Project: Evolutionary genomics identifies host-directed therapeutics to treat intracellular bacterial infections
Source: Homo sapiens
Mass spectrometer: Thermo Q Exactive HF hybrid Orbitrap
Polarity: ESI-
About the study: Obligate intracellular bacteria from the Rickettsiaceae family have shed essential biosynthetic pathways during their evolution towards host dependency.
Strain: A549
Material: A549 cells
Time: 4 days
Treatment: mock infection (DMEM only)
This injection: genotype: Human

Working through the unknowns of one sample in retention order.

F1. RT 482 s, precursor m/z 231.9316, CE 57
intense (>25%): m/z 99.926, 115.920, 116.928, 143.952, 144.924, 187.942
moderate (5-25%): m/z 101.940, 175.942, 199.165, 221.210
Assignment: Likely inorganic or metal-containing ion.

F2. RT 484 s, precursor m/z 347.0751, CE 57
intense (>25%): m/z 71.014 [C3H3O2-], 113.025 [C5H5O3-], 161.045 [C6H9O5-], 347.074 [C11H20ClO10- precursor]
moderate (5-25%): m/z 82.946, 320.076
Assignment: Likely formula C11H20O10 ([M+Cl]-, ion C11H20ClO10-). Another ion of the same compound would help confirm this.

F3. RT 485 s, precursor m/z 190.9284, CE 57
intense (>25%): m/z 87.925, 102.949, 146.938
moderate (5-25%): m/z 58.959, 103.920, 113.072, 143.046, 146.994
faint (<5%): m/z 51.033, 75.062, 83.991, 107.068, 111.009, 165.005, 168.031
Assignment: Likely inorganic or metal-containing ion.

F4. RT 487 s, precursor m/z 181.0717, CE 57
intense (>25%): m/z 59.014 [C2H3O2-], 71.014 [C3H3O2-], 89.024 [C3H5O3-], 92.920, 101.024 [C4H5O3-], 112.985, 136.910, 181.072 [C6H13O6- precursor]
moderate (5-25%): m/z 68.996, 73.030 [C3H5O2-], 85.029 [C4H5O2-], 85.068, 119.035 [C4H7O4-], 163.062
Assignment: Composition C6H13O6-; not identified further. The spectrum may be mixed.

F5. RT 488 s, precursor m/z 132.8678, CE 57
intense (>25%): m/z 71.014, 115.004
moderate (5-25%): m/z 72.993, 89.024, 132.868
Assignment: No confident formula. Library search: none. The spectrum may be mixed.

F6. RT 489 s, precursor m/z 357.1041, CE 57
intense (>25%): m/z 78.959, 84.000, 113.024 [C5H5O3-], 161.046 [C6H9O5-], 174.036
Assignment: Best ion formula, uncertain: C12H21O12-.
Possible structures for C12H22O12 [M-H]- (probability): OCC1OC(OC2(O)C(O)OC(CO)C(O)C2O)C(O)C(O)C1O 0.11 | O=C(C(O)C(O)C(O)C(O)C(O)CO)C1OC(O)C(O)C(O)C1O 0.05 | not listed 0.84

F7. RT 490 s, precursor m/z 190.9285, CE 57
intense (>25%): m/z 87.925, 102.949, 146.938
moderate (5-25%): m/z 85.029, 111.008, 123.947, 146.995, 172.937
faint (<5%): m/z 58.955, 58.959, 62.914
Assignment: Likely inorganic or metal-containing ion.

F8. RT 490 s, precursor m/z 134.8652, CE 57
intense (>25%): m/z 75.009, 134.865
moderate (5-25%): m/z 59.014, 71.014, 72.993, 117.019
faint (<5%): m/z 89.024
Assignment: No confident formula. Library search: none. The spectrum may be mixed.

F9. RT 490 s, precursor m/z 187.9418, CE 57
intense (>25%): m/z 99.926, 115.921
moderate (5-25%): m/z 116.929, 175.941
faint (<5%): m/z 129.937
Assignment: Likely inorganic or metal-containing ion.

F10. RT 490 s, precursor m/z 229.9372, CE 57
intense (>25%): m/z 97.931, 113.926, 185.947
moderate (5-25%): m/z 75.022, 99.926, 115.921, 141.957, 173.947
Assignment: Likely inorganic or metal-containing ion.

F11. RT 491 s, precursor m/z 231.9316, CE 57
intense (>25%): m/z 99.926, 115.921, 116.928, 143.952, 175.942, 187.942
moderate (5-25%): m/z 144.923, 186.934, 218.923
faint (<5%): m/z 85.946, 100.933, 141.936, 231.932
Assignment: Likely inorganic or metal-containing ion.

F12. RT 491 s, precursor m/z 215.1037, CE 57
intense (>25%): m/z 114.056 [C5H8NO2-], 171.077 [C7H11N2O3-], 215.104 [C9H15N2O4- precursor]
moderate (5-25%): m/z 78.959, 104.930, 178.903
Assignment: Likely H-thr-pro-oh, CC(O)C(N)C(=O)N1CCCC1C(=O)O or a close isomer (C9H16N2O4, [M-H]-).
Possible structures for C9H16N2O4 [M-H]- (probability): H-thr-pro-oh, CC(O)C(N)C(=O)N1CCCC1C(=O)O 0.79 | CC(O)C(N)C(=O)OC(=O)C1CCCN1 0.04 | not listed 0.17

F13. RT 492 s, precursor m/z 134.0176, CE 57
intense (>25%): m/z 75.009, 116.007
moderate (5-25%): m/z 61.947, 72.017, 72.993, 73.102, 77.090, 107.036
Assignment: [M-H]- of C4H6O5, probably Malic acid, O=C(O)CC(O)C(=O)O. The selected precursor is its M+1 isotope peak.

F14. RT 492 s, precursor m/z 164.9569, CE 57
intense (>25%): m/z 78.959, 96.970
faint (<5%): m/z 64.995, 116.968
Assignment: Likely inorganic or metal-containing ion.

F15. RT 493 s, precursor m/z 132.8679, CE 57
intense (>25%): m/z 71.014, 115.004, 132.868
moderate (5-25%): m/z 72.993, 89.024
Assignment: No confident formula. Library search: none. The spectrum may be mixed.

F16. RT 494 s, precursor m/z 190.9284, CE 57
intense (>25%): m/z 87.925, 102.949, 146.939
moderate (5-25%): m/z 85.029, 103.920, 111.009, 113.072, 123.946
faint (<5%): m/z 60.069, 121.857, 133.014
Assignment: Likely inorganic or metal-containing ion.

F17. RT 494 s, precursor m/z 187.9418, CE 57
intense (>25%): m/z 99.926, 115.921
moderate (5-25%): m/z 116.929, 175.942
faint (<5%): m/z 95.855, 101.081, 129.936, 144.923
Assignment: Likely inorganic or metal-containing ion.

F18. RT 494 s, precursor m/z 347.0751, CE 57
intense (>25%): m/z 96.978, 113.025 [C5H5O3-], 115.060, 161.046 [C6H9O5-], 218.796, 347.075 [C11H20ClO10- precursor]
Assignment: Best ion formula, uncertain: C11H20ClO10-. Another ion of the same compound would help confirm this.

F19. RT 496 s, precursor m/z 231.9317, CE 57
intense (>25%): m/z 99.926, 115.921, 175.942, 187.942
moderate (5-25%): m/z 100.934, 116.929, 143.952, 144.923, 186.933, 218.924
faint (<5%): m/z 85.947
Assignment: Likely inorganic or metal-containing ion.

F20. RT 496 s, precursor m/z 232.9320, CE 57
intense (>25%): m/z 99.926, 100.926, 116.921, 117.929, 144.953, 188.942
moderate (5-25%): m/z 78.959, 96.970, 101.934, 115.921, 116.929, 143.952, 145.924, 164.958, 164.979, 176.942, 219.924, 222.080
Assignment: Likely inorganic or metal-containing ion.

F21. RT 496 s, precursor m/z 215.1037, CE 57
intense (>25%): m/z 114.056 [C5H8NO2-], 171.077 [C7H11N2O3-], 215.104 [C9H15N2O4- precursor]
moderate (5-25%): m/z 66.010, 78.959, 127.088 [C6H11N2O-]
Assignment: Likely H-thr-pro-oh, CC(O)C(N)C(=O)N1CCCC1C(=O)O or a close isomer (C9H16N2O4, [M-H]-).
Possible structures for C9H16N2O4 [M-H]- (probability): H-thr-pro-oh, CC(O)C(N)C(=O)N1CCCC1C(=O)O 0.80 | CC(O)C(N)C(=O)OC(=O)C1CCCN1 0.04 | not listed 0.16

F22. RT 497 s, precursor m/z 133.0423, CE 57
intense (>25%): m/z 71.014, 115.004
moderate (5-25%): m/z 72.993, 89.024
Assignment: No confident formula. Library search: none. The spectrum may be mixed.

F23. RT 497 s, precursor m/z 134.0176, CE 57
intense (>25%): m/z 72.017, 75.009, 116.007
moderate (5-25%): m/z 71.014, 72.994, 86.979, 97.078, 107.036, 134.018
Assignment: Composition C4H5O5-; not identified further. The selected precursor is its M+1 isotope peak.

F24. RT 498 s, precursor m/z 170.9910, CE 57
intense (>25%): m/z 62.989 [CFO2-], 63.005 [C2HF2-], 78.959, 99.057, 106.995 [C3HF2O2-], 110.985, 127.001 [C3H2F3O2-], 127.087, 170.991 [C4H2F3O4- precursor]
Assignment: Likely formula C4H3F3O4 ([M-H]-, ion C4H2F3O4-). Class: Carboxylic acids and derivatives.
Possible structures for C4H3F3O4 [M-H]- (probability): 2-(trifluoromethyl)propanedioic acid, O=C(O)C(C(=O)O)C(F)(F)F 0.23 | 2,2,3-trifluorobutanedioic acid, O=C(O)C(F)C(F)(F)C(=O)O 0.23 | not listed 0.54

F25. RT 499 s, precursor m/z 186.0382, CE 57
intense (>25%): m/z 74.025 [C2H4NO2- glycinate], 118.051 [C4H8NO3-]
moderate (5-25%): m/z 72.009 [C2H2NO2-], 78.959, 99.926
faint (<5%): m/z 154.894
Assignment: [M-H+HCOONa]- of C4H9NO3, probably threonine, CC(O)C(N)C(=O)O. Another ion of the same compound would help confirm this.
